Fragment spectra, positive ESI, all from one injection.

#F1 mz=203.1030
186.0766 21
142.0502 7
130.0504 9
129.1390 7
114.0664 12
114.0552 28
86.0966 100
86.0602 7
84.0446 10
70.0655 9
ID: [M+H]+ of C8H14N2O4; a weak lead is 2-[[(2S)-2-acetamidopropanoyl]amino]propanoic acid, CC(=O)NC(C)C(=O)NC(C)C(=O)O or something close to it. Confidence 0.65. Eluted at 0.4 min.
Candidates for C8H14N2O4 [M+H]+, with the chance of each: 2-[[(2S)-2-acetamidopropanoyl]amino]propanoic acid, CC(=O)NC(C)C(=O)NC(C)C(=O)O, p=65%; other, p=35%
Peak assignments: m/z 70.0655 C4H8N+; m/z 84.0446 C4H6NO+; m/z 86.0602 C4H8NO+; m/z 86.0966 C5H12N+; m/z 114.0552 C5H8NO2+ (C3H7NO2 lost); m/z 130.0504 C5H8NO3+ (C3H7NO lost); m/z 142.0502 C6H8NO3+ (C2H7NO lost); m/z 186.0766 C8H12NO4+ (NH3 lost)

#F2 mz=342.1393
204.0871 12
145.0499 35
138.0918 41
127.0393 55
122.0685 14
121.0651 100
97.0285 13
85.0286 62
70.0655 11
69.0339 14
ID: Ion formula probably C12H24NO10+. This scan alone may not settle the call. Confidence 0.82. Eluted at 0.3 min.
Peak assignments: m/z 69.0339 C4H5O+; m/z 70.0655 C4H8N+; m/z 85.0286 C4H5O2+; m/z 97.0285 C5H5O2+; m/z 121.0651 C8H9O+; m/z 127.0393 C6H7O3+; m/z 138.0918 C8H12NO+; m/z 145.0499 C6H9O4+; m/z 204.0871 C8H14NO5+

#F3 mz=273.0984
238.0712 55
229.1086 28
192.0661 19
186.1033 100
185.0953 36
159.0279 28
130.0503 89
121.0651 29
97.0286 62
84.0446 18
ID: Mass differences fit CO2 to 229.1086. Tentative formulas, best first: C13H13N4O3+ (score 0.62, explains 77%). If right, neutral C13H12N4O3, [M+H]+. Under C13H13N4O3+: fragments: 229.1086 C12H13N4O+, 192.0661 C10H10NO3+, 186.1033 C11H12N3+, 130.0503 C5H8NO3+, 121.0651 C8H9O+, 97.0286 C5H5O2+, 84.0446 C4H6NO+. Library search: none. Eluted at 0.4 min.

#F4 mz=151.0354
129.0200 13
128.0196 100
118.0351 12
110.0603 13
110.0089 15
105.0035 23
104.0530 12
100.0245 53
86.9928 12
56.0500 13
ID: Probably not a sample metabolite as such: magnesium adduct ion, MgC5H7N2O2+. Confidence 0.79. Eluted at 0.5 min.

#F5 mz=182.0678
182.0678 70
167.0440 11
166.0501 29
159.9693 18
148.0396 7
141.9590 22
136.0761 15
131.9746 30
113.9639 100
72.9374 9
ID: Ion formula probably C6H8N5O2+. This scan alone may not settle the call. Much of the strong signal is not assigned to this ion. Eluted at 0.4 min.

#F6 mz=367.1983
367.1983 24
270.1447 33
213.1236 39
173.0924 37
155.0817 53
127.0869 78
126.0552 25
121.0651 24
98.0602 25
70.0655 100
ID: [M+H]+ of C17H26N4O5; a weak lead is NCC(=O)N1CCCC1C(=O)N1CCCC1C(=O)N1CCCC1C(=O)O or something close to it. Confidence 0.59. Eluted at 0.4 min.
Candidates for C17H26N4O5 [M+H]+, with the chance of each: NCC(=O)N1CCCC1C(=O)N1CCCC1C(=O)N1CCCC1C(=O)O, p=59%; O=C(O)C1CCCN1C(=O)CNC(=O)C1CCCN1C(=O)C1CCCN1 (in silico), p=3%; other, p=38%
Peak assignments: m/z 70.0655 C4H8N+; m/z 98.0602 C5H8NO+; m/z 121.0651 C8H9O+; m/z 126.0552 C6H8NO2+; m/z 127.0869 C6H11N2O+; m/z 155.0817 C7H11N2O2+; m/z 173.0924 C7H13N2O3+; m/z 213.1236 C10H17N2O3+; m/z 270.1447 C12H20N3O4+ (C5H7NO lost); m/z 367.1983 precursor

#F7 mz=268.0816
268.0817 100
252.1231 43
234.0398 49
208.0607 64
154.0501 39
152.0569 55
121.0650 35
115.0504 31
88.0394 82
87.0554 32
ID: Ion formula probably C12H14NO6+. Confidence 0.54. Eluted at 0.4 min.
Peak assignments: m/z 88.0394 C3H6NO2+; m/z 121.0650 C8H9O+; m/z 154.0501 C7H8NO3+; m/z 208.0607 C10H10NO4+ (C2H4O2 lost); m/z 234.0398 C11H8NO5+ (CH6O lost); m/z 268.0817 precursor

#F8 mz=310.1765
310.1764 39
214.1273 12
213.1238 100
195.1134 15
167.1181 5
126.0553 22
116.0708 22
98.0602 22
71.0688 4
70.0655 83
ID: Likely Pro-Pro-Pro, O=C(O)C1CCCN1C(=O)C1CCCN1C(=O)C1CCCN1 or a close isomer (C15H23N3O4, [M+H]+). Confidence 0.79. Eluted at 0.4 min.
Candidates for C15H23N3O4 [M+H]+, with the chance of each: Pro-Pro-Pro, O=C(O)C1CCCN1C(=O)C1CCCN1C(=O)C1CCCN1, p=79%; other, p=21%
Peak assignments: m/z 70.0655 C4H8N+; m/z 98.0602 C5H8NO+; m/z 116.0708 C5H10NO2+; m/z 126.0553 C6H8NO2+; m/z 167.1181 C9H15N2O+; m/z 195.1134 C10H15N2O2+; m/z 213.1238 C10H17N2O3+ (C5H7NO lost); m/z 310.1764 precursor

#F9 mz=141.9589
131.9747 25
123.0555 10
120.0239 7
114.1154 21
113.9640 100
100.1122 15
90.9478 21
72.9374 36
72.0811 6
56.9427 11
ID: Reads as inorganic or metal-containing ion. Confidence 0.80. Eluted at 0.5 min.

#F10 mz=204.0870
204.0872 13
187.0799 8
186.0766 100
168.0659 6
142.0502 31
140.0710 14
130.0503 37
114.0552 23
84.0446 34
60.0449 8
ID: Likely formula C8H13NO5 ([M+H]+, ion C8H14NO5+). Class: Carboxylic acids and derivatives. Confidence 0.85. Eluted at 0.3 min.
Peak assignments: m/z 60.0449 C2H6NO+; m/z 84.0446 C4H6NO+; m/z 114.0552 C5H8NO2+ (C3H6O3 lost); m/z 130.0503 C5H8NO3+ (C3H6O2 lost); m/z 140.0710 C7H10NO2+ (CH2O2 + H2O lost); m/z 142.0502 C6H8NO3+ (C2H6O2 lost); m/z 168.0659 C8H10NO3+ (2 H2O lost); m/z 186.0766 C8H12NO4+ (H2O lost); m/z 204.0872 precursor

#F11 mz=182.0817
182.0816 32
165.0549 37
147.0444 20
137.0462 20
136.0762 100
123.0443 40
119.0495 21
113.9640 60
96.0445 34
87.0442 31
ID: [M+H]+ of C9H11NO3; best candidate, uncertain: Tyrosine, NC(Cc1ccc(O)cc1)C(=O)O. Confidence 0.68. Eluted at 0.3 min.
Candidates for C9H11NO3 [M+H]+, with the chance of each: Tyrosine, NC(Cc1ccc(O)cc1)C(=O)O, p=68%; other, p=32%
Peak assignments: m/z 87.0442 C4H7O2+ (C5H5NO lost); m/z 96.0445 C5H6NO+ (C4H6O2 lost); m/z 119.0495 C8H7O+ (CH5NO2 lost); m/z 123.0443 C7H7O2+ (C2H5NO lost); m/z 136.0762 C8H10NO+ (CH2O2 lost); m/z 147.0444 C9H7O2+ (H2O + NH3 lost); m/z 165.0549 C9H9O3+ (NH3 lost); m/z 182.0816 precursor

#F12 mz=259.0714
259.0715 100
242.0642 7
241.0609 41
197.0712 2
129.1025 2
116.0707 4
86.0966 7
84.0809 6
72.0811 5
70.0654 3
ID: Likely formula C13H10N2O4 ([M+H]+, ion C13H11N2O4+). Confidence 0.84. Eluted at 0.4 min.
Peak assignments: m/z 197.0712 C12H9N2O+ (CH2O3 lost); m/z 241.0609 C13H9N2O3+ (H2O lost); m/z 259.0715 precursor

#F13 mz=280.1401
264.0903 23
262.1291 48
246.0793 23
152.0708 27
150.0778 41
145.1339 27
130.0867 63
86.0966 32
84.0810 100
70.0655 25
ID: Ion formula probably C11H22NO7+. Confidence 0.69. Eluted at 0.3 min.
Peak assignments: m/z 70.0655 C4H8N+; m/z 84.0810 C5H10N+; m/z 86.0966 C5H12N+; m/z 130.0867 C6H12NO2+; m/z 152.0708 C8H10NO2+; m/z 262.1291 C11H20NO6+ (H2O lost)

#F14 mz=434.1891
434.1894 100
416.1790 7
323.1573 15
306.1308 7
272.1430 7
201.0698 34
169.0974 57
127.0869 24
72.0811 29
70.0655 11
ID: Likely formula C17H31N5O4S2 ([M+H]+, ion C17H32N5O4S2+). Confidence 0.87. Eluted at 0.4 min.
Peak assignments: m/z 70.0655 C4H8N+; m/z 72.0811 C4H10N+; m/z 127.0869 C6H11N2O+; m/z 169.0974 C8H13N2O2+; m/z 272.1430 C12H22N3O2S+; m/z 306.1308 C12H24N3O2S2+; m/z 323.1573 C12H27N4O2S2+; m/z 416.1790 C17H30N5O3S2+ (H2O lost); m/z 434.1894 precursor

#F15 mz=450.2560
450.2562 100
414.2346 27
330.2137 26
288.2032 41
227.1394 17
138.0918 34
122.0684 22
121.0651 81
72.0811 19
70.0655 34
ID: Mass differences fit 2 H2O to 414.2346, C6H10O5 to 288.2032. Small ions: 138.0918 C8H12NO+, 121.0651 C8H9O+, 72.0811 C4H10N+, 70.0655 C4H8N+. Commonly read as 70.0655 (proline immonium), though other structures fit. No confident formula. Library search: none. Eluted at 0.3 min.

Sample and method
Organism: Homo sapiens
Instrument: Q Exactive
Preparation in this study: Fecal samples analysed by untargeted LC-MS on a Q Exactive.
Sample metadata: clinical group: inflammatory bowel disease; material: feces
Project: IBD Stool Samples Metabolomics
Tags: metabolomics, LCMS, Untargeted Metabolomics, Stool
